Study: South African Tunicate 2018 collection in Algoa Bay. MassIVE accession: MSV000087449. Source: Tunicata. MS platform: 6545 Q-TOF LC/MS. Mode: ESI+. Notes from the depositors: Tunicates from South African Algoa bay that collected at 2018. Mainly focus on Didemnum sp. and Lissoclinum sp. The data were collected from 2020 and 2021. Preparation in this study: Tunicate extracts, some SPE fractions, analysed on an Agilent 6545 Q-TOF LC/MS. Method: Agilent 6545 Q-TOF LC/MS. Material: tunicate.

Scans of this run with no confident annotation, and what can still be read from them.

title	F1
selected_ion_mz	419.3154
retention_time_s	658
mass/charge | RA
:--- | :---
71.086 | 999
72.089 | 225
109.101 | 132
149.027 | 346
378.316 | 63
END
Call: Likely formula C26H42O4 ([M+H]+, ion C26H43O4+).
Possible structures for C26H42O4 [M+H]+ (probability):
  Diisononyl phthalate, CC(C)CCCCCCOC(=O)c1ccccc1C(=O)OCCCCCCC(C)C (26%)
  Octyl decyl phthalate, CCCCCCCCCCOC(=O)c1ccccc1C(=O)OCCCCCCCC (4%)
  bis(4,6-dimethylheptyl) benzene-1,2-dicarboxylate, CC(C)CC(C)CCCOC(=O)c1ccccc1C(=O)OCCCC(C)CC(C)C (3%)
  CC(C)CCCCCCCOC(=O)c1ccccc1C(=O)OCCCCCC(C)C (3%)
  other (64%)
Peaks:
  71.086 C5H11+
  109.101 C8H13+

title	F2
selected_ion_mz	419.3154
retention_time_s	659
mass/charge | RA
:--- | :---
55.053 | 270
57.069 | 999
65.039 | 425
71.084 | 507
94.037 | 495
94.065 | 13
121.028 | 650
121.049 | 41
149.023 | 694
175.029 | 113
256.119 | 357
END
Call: [M+H]+ of C26H42O4; a weak lead is Diisononyl phthalate, CC(C)CCCCCCOC(=O)c1ccccc1C(=O)OCCCCCCC(C)C or something close to it.
Possible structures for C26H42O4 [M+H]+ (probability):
  Diisononyl phthalate, CC(C)CCCCCCOC(=O)c1ccccc1C(=O)OCCCCCCC(C)C (57%)
  CC(C)CCCCCCCOC(=O)c1ccccc1C(=O)OCCCCCC(C)C (6%)
  Dinonyl phthalate, CCCCCCCCCOC(=O)c1ccccc1C(=O)OCCCCCCCCC (5%)
  Bis(3,5,5-trimethylhexyl) phthalate, CC(CCOC(=O)c1ccccc1C(=O)OCCC(C)CC(C)(C)C)CC(C)(C)C (5%)
  CC(C)CCCCCCCCOC(=O)c1ccccc1C(=O)OCCCCC(C)C (4%)
  other (23%)
Peaks:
  57.069 C4H9+
  65.039 C5H5+
  121.028 C7H5O2+
  121.049 C4H9O4+
  149.023 C8H5O3+

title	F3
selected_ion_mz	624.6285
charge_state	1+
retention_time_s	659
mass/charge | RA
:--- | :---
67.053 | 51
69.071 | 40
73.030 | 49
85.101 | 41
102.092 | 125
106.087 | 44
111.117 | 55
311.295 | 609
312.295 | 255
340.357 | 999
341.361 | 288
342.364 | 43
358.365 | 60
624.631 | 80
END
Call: [M+H]+ of C40H81NO3; a weak lead is 2-[2-hydroxyethyl(octadecyl)amino]ethyl octadecanoate, CCCCCCCCCCCCCCCCCCN(CCO)CCOC(=O)CCCCCCCCCCCCCCCCC or something close to it. Likely class: Fatty Acyls.
Possible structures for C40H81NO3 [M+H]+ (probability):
  2-[2-hydroxyethyl(octadecyl)amino]ethyl octadecanoate, CCCCCCCCCCCCCCCCCCN(CCO)CCOC(=O)CCCCCCCCCCCCCCCCC (70%)
  other (30%)
Peaks:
  67.053 C5H7+
  85.101 C6H13+
  102.092 C5H12NO+
  106.087 C4H12NO2+
  111.117 C8H15+
  311.295 C20H39O2+
  340.357 C22H46NO+
  624.631 precursor

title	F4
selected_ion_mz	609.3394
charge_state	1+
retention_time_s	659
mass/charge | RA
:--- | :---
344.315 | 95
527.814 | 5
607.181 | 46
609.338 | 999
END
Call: Ion formula probably C34H50NaO8+. This scan alone may not settle the call.

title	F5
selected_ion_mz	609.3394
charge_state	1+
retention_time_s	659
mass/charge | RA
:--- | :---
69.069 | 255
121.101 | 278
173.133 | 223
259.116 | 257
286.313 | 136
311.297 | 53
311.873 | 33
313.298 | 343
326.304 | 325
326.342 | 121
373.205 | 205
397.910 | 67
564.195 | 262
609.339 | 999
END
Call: Ion formula probably C34H50NaO8+. This scan alone may not settle the call.

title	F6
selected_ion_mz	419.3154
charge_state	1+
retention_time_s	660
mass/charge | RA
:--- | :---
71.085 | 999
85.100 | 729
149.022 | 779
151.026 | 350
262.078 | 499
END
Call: Ion formula probably C26H43O4+.
Possible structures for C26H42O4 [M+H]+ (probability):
  Maxacalcitol, C=C1C(=CC=C2CCCC3(C)C2CCC3C(C)OCCC(C)(C)O)CC(O)CC1O (32%)
  Diisononyl phthalate, CC(C)CCCCCCOC(=O)c1ccccc1C(=O)OCCCCCCC(C)C (6%)
  Bis(3,5,5-trimethylhexyl) phthalate, CC(CCOC(=O)c1ccccc1C(=O)OCCC(C)CC(C)(C)C)CC(C)(C)C (4%)
  other (58%)
Peaks:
  71.085 C5H11+
  85.100 C6H13+
  149.022 C8H5O3+

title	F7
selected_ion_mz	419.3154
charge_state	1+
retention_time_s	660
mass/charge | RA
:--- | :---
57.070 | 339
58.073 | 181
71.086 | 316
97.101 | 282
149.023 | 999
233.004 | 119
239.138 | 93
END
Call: [M+H]+ of C26H42O4; a weak lead is Diisononyl phthalate, CC(C)CCCCCCOC(=O)c1ccccc1C(=O)OCCCCCCC(C)C or something close to it.
Possible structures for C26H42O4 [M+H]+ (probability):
  Diisononyl phthalate, CC(C)CCCCCCOC(=O)c1ccccc1C(=O)OCCCCCCC(C)C (56%)
  Bis(3,5,5-trimethylhexyl) phthalate, CC(CCOC(=O)c1ccccc1C(=O)OCCC(C)CC(C)(C)C)CC(C)(C)C (7%)
  CC(C)CCCCCCCOC(=O)c1ccccc1C(=O)OCCCCCC(C)C (5%)
  bis(2,6-dimethylheptyl) benzene-1,2-dicarboxylate, CC(C)CCCC(C)COC(=O)c1ccccc1C(=O)OCC(C)CCCC(C)C (3%)
  other (29%)
Peaks:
  57.070 C4H9+
  71.086 C5H11+
  97.101 C7H13+
  149.023 C8H5O3+

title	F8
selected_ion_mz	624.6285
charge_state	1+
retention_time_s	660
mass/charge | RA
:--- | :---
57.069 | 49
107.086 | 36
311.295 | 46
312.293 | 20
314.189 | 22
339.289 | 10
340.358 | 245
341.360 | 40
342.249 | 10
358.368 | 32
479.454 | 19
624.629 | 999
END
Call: [M+H]+ of C40H81NO3; a weak lead is 2-[2-hydroxyethyl(octadecyl)amino]ethyl octadecanoate, CCCCCCCCCCCCCCCCCCN(CCO)CCOC(=O)CCCCCCCCCCCCCCCCC or something close to it.
Possible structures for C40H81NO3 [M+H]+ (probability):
  2-[2-hydroxyethyl(octadecyl)amino]ethyl octadecanoate, CCCCCCCCCCCCCCCCCCN(CCO)CCOC(=O)CCCCCCCCCCCCCCCCC (67%)
  other (33%)
Peaks:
  57.069 C4H9+
  107.086 C8H11+
  311.295 C20H39O2+
  339.289 C21H39O3+
  340.358 C22H46NO+
  358.368 C22H48NO2+
  624.629 precursor

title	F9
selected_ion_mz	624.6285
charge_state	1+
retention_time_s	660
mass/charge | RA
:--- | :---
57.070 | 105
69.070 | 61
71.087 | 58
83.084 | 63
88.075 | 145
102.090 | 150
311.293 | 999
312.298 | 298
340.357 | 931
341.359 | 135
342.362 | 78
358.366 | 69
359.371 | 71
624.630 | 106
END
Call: Likely 2-[2-hydroxyethyl(octadecyl)amino]ethyl octadecanoate, CCCCCCCCCCCCCCCCCCN(CCO)CCOC(=O)CCCCCCCCCCCCCCCCC or a close isomer (C40H81NO3, [M+H]+). Likely class: Fatty Acyls.
Possible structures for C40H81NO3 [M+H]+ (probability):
  2-[2-hydroxyethyl(octadecyl)amino]ethyl octadecanoate, CCCCCCCCCCCCCCCCCCN(CCO)CCOC(=O)CCCCCCCCCCCCCCCCC (70%)
  other (30%)
Peaks:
  57.070 C4H9+
  69.070 C5H9+
  88.075 C4H10NO+
  102.090 C5H12NO+
  311.293 C20H39O2+
  340.357 C22H46NO+
  358.366 C22H48NO2+
  624.630 precursor

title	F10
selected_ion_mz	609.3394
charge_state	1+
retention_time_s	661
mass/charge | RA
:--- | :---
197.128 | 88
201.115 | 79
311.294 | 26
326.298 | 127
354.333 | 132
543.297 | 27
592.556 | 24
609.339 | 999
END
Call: Ion formula probably C34H50NaO8+. This scan alone may not settle the call.

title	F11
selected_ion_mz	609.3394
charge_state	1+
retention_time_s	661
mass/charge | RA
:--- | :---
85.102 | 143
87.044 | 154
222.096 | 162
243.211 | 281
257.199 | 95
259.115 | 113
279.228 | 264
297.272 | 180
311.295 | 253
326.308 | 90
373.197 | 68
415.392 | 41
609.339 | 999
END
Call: Ion formula probably C34H50NaO8+. This scan alone may not settle the call.
Peaks:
  85.102 C6H13+
  87.044 C4H7O2+
  243.211 C18H27+
  259.115 C10H20NaO6+
  279.228 C16H32NaO2+
  311.295 C20H39O2+
  373.197 C20H30NaO5+
  609.339 precursor

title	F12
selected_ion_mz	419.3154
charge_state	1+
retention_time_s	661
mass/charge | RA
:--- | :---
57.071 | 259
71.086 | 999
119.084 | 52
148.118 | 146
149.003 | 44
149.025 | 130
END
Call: [M+H]+ of C26H42O4; a weak lead is Diisononyl phthalate, CC(C)CCCCCCOC(=O)c1ccccc1C(=O)OCCCCCCC(C)C or something close to it.
Possible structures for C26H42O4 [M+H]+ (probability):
  Diisononyl phthalate, CC(C)CCCCCCOC(=O)c1ccccc1C(=O)OCCCCCCC(C)C (57%)
  Bis(3,5,5-trimethylhexyl) phthalate, CC(CCOC(=O)c1ccccc1C(=O)OCCC(C)CC(C)(C)C)CC(C)(C)C (7%)
  CC(C)CCCCCCCOC(=O)c1ccccc1C(=O)OCCCCCC(C)C (5%)
  bis(2,6-dimethylheptyl) benzene-1,2-dicarboxylate, CC(C)CCCC(C)COC(=O)c1ccccc1C(=O)OCC(C)CCCC(C)C (3%)
  other (28%)
Peaks:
  57.071 C4H9+
  71.086 C5H11+

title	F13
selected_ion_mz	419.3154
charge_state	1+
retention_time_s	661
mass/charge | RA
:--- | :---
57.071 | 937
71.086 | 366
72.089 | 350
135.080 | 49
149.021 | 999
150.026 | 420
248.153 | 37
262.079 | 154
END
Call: Composition C26H43O4+; not identified further. This scan alone may not settle the call. Much of the strong signal is not assigned to this ion.

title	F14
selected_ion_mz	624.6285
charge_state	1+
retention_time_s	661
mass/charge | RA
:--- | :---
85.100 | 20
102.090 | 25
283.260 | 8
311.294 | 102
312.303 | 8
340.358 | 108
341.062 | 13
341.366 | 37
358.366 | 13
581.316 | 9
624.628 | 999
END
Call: [M+H]+ of C40H81NO3; a weak lead is 2-[2-hydroxyethyl(octadecyl)amino]ethyl octadecanoate, CCCCCCCCCCCCCCCCCCN(CCO)CCOC(=O)CCCCCCCCCCCCCCCCC or something close to it. Likely class: Fatty Acyls.
Possible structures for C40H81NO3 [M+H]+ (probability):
  2-[2-hydroxyethyl(octadecyl)amino]ethyl octadecanoate, CCCCCCCCCCCCCCCCCCN(CCO)CCOC(=O)CCCCCCCCCCCCCCCCC (69%)
  other (31%)
Peaks:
  311.294 C20H39O2+
  340.358 C22H46NO+
  358.366 C22H48NO2+
  624.628 precursor

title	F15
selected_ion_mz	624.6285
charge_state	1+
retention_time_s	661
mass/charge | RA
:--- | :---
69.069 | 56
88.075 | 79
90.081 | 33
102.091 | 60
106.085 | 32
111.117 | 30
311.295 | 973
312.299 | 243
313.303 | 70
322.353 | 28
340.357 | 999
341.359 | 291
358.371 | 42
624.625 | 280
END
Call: Likely 2-[2-hydroxyethyl(octadecyl)amino]ethyl octadecanoate, CCCCCCCCCCCCCCCCCCN(CCO)CCOC(=O)CCCCCCCCCCCCCCCCC or a close isomer (C40H81NO3, [M+H]+).
Possible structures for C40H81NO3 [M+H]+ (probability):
  2-[2-hydroxyethyl(octadecyl)amino]ethyl octadecanoate, CCCCCCCCCCCCCCCCCCN(CCO)CCOC(=O)CCCCCCCCCCCCCCCCC (70%)
  other (30%)
Peaks:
  69.069 C5H9+
  88.075 C4H10NO+
  102.091 C5H12NO+
  311.295 C20H39O2+
  340.357 C22H46NO+
  624.625 precursor

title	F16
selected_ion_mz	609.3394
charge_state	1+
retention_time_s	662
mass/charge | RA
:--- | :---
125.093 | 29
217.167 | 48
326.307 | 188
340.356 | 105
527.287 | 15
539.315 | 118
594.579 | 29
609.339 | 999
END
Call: Ion formula probably C34H50NaO8+. This scan alone may not settle the call.

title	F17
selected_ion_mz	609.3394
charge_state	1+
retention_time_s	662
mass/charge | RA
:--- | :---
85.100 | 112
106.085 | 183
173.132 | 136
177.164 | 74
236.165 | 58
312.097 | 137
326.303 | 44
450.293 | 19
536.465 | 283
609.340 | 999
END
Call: Ion formula probably C34H50NaO8+. This scan alone may not settle the call.

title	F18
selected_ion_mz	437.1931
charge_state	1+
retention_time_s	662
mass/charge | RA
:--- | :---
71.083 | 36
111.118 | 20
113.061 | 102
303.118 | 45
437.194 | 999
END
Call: Ion formula probably C24H30NaO6+.

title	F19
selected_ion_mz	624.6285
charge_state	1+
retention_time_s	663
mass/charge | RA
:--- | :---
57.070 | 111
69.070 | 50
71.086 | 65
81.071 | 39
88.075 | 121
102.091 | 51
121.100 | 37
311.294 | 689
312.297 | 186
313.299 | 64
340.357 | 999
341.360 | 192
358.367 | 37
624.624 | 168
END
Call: Likely 2-[2-hydroxyethyl(octadecyl)amino]ethyl octadecanoate, CCCCCCCCCCCCCCCCCCN(CCO)CCOC(=O)CCCCCCCCCCCCCCCCC or a close isomer (C40H81NO3, [M+H]+).
Possible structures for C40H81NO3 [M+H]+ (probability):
  2-[2-hydroxyethyl(octadecyl)amino]ethyl octadecanoate, CCCCCCCCCCCCCCCCCCN(CCO)CCOC(=O)CCCCCCCCCCCCCCCCC (70%)
  other (30%)
Peaks:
  57.070 C4H9+
  69.070 C5H9+
  71.086 C5H11+
  88.075 C4H10NO+
  102.091 C5H12NO+
  311.294 C20H39O2+
  340.357 C22H46NO+
  624.624 precursor

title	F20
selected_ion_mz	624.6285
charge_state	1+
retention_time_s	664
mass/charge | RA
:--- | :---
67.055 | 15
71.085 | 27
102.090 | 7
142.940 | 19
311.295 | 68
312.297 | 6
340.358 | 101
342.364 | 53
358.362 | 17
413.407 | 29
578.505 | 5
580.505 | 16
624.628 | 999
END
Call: Ion formula probably C40H82NO3+.
Possible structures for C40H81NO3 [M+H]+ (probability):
  2-[2-hydroxyethyl(octadecyl)amino]ethyl octadecanoate, CCCCCCCCCCCCCCCCCCN(CCO)CCOC(=O)CCCCCCCCCCCCCCCCC (14%)
  other (86%)
Peaks:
  67.055 C5H7+
  71.085 C5H11+
  102.090 C5H12NO+
  311.295 C20H39O2+
  340.358 C22H46NO+
  624.628 precursor

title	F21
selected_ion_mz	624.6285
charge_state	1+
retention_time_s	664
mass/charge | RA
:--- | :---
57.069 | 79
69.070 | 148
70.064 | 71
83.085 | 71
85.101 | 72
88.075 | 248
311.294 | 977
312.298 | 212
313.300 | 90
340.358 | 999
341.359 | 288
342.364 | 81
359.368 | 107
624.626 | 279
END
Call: [M+H]+ of C40H81NO3; a weak lead is 2-[2-hydroxyethyl(octadecyl)amino]ethyl octadecanoate, CCCCCCCCCCCCCCCCCCN(CCO)CCOC(=O)CCCCCCCCCCCCCCCCC or something close to it. Likely class: Fatty Acyls.
Possible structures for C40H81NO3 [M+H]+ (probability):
  2-[2-hydroxyethyl(octadecyl)amino]ethyl octadecanoate, CCCCCCCCCCCCCCCCCCN(CCO)CCOC(=O)CCCCCCCCCCCCCCCCC (68%)
  other (32%)
Peaks:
  57.069 C4H9+
  69.070 C5H9+
  83.085 C6H11+
  85.101 C6H13+
  88.075 C4H10NO+
  311.294 C20H39O2+
  340.358 C22H46NO+
  624.626 precursor

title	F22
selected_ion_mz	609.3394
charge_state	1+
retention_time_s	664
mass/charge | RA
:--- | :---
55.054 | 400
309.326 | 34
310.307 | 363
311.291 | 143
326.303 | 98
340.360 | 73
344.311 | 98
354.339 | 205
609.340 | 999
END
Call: Ion formula probably C34H50NaO8+. This scan alone may not settle the call.

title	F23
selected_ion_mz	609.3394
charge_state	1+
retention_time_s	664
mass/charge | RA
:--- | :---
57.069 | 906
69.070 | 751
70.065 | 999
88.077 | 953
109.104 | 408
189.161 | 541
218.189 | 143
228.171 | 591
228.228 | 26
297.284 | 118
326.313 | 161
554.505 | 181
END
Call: By mass alone: 70.065 C4H8N+, 69.070 C5H9+. No formula scored well. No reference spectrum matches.

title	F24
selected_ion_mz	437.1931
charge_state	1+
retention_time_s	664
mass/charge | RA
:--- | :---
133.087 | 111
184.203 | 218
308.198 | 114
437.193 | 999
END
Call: Ion formula probably C24H30NaO6+. This scan alone may not settle the call.

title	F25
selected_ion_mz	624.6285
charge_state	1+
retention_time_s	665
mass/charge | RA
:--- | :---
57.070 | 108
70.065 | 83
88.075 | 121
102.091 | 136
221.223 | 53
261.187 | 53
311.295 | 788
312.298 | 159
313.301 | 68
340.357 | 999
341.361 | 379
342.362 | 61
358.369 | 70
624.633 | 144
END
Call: Likely 2-[2-hydroxyethyl(octadecyl)amino]ethyl octadecanoate, CCCCCCCCCCCCCCCCCCN(CCO)CCOC(=O)CCCCCCCCCCCCCCCCC or a close isomer (C40H81NO3, [M+H]+).
Possible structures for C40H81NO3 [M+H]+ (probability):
  2-[2-hydroxyethyl(octadecyl)amino]ethyl octadecanoate, CCCCCCCCCCCCCCCCCCN(CCO)CCOC(=O)CCCCCCCCCCCCCCCCC (70%)
  other (30%)
Peaks:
  57.070 C4H9+
  70.065 C4H8N+
  88.075 C4H10NO+
  102.091 C5H12NO+
  311.295 C20H39O2+
  340.357 C22H46NO+
  358.369 C22H48NO2+
  624.633 precursor

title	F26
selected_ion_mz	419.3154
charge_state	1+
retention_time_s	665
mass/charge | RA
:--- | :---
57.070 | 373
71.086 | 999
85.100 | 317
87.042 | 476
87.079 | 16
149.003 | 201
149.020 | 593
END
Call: Composition C26H43O4+; not identified further. This scan alone may not settle the call.

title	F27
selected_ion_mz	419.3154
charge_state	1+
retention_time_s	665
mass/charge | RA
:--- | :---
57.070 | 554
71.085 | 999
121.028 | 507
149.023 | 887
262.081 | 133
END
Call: Likely formula C26H42O4 ([M+H]+, ion C26H43O4+).
Possible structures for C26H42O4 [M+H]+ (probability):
  Diisononyl phthalate, CC(C)CCCCCCOC(=O)c1ccccc1C(=O)OCCCCCCC(C)C (26%)
  Octyl decyl phthalate, CCCCCCCCCCOC(=O)c1ccccc1C(=O)OCCCCCCCC (10%)
  Dinonyl phthalate, CCCCCCCCCOC(=O)c1ccccc1C(=O)OCCCCCCCCC (7%)
  CC(C)CCCCCCCCOC(=O)c1ccccc1C(=O)OCCCCC(C)C (5%)
  CC(C)CCCCCCOC(=O)c1ccccc1C(=O)OCCC(C)CC(C)(C)C (4%)
  other (48%)
Peaks:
  57.070 C4H9+
  71.085 C5H11+
  121.028 C7H5O2+
  149.023 C8H5O3+

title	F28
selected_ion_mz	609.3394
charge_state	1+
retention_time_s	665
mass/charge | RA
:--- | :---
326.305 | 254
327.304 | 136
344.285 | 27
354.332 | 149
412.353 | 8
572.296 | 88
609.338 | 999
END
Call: Ion formula probably C34H50NaO8+. This scan alone may not settle the call.

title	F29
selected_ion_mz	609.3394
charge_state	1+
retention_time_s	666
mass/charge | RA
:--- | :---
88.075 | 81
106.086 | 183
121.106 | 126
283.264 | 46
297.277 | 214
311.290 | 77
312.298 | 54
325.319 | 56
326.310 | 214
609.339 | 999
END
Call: Ion formula probably C34H50NaO8+. This scan alone may not settle the call.
